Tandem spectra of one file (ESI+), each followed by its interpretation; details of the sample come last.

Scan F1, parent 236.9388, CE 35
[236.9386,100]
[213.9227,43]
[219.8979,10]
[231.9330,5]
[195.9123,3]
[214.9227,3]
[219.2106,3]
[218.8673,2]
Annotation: Reads as inorganic or metal-containing ion.

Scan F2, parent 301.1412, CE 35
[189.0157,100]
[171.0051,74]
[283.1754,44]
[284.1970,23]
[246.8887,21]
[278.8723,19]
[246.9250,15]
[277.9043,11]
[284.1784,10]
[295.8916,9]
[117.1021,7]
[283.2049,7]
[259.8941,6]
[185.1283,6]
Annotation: Likely formula C16H22O4 ([M+Na]+, ion C16H22NaO4+).
Annotated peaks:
  189.0157 C8H6NaO4+

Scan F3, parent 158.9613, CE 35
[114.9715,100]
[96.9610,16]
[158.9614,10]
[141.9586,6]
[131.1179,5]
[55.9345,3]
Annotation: Reads as inorganic or metal-containing ion.
